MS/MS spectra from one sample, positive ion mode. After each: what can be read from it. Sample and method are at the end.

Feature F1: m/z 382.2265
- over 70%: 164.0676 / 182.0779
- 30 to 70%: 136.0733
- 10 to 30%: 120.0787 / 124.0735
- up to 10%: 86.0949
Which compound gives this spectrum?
Candidate ion formulas, none certain: C17H36NO6S+ (66% of fragment height). Retention 4.4 min.

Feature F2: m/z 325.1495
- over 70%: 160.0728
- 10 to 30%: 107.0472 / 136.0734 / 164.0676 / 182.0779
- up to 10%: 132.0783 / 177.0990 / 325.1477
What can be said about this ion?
Candidate ion formulas, none certain: C13H25O9+ (64% of fragment height). If right, neutral C13H24O9, [M+H]+. Retention 4.3 min.

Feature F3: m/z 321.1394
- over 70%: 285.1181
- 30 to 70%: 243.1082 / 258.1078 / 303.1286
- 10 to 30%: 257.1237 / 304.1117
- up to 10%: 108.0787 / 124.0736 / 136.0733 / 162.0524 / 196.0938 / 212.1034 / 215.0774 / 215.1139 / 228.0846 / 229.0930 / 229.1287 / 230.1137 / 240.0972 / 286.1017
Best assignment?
Mass differences fit NH3 to 304.1117, H2O to 303.1286, 2 H2O to 285.1181, CH2O2 + H2O to 257.1237. Candidate ion formulas, none certain: C11H21N4O7+ (88% of fragment height); C13H26N2O3PS+ (66% of fragment height). If right, neutral C11H20N4O7, [M+H]+. Assuming C11H21N4O7+: main product ions: 303.1286 C11H19N4O6+, 285.1181 C11H17N4O5+, 258.1078 C10H16N3O5+, 257.1237 C10H17N4O4+, 243.1082 C9H15N4O4+, 240.0972 C10H14N3O4+, 230.1137 C9H16N3O4+, 229.1287 C9H17N4O3+, 229.0930 C8H13N4O4+, 215.1139 C8H15N4O3+, 215.0774 C7H11N4O4+, 212.1034 C9H14N3O3+. Retention 4.4 min.

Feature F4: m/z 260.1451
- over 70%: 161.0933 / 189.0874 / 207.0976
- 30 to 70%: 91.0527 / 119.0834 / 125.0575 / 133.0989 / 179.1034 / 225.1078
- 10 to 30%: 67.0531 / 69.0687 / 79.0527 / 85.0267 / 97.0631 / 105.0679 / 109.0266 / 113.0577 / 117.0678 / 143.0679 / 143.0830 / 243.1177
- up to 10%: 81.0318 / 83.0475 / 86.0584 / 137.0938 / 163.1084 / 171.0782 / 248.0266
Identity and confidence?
Mass differences fit NH3 to 243.1177, H2O + NH3 to 225.1078. Retention 4.3 min.

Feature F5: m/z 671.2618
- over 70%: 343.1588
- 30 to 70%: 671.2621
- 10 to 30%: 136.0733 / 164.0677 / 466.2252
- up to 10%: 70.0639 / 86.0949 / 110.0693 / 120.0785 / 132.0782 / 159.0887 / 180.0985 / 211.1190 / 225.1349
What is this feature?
Candidate ion formulas, none certain: C25H43N4O17+ (83% of fragment height). Retention 4.4 min.

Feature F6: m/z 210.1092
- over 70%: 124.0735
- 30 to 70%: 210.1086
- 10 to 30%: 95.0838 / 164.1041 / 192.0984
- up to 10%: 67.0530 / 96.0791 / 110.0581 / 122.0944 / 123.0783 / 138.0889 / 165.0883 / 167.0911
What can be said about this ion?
Mass differences fit H2O to 192.0984, CH2O2 to 164.1041. Retention 4.3 min.

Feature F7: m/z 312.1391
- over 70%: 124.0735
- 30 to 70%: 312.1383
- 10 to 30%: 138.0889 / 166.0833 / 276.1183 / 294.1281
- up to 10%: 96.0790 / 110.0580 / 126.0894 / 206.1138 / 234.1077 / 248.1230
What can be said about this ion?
Mass differences fit H2O to 294.1281, 2 H2O to 276.1183. Retention 4.4 min.

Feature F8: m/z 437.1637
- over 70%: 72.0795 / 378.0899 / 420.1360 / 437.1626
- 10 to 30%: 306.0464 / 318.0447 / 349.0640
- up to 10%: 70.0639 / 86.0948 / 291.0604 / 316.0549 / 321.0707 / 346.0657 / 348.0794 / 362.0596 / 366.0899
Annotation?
Mass differences fit NH3 to 420.1360, C3H9N to 378.0899. Retention 4.4 min.

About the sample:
Sample origin: Mus musculus
Instrument: Q Exactive
Study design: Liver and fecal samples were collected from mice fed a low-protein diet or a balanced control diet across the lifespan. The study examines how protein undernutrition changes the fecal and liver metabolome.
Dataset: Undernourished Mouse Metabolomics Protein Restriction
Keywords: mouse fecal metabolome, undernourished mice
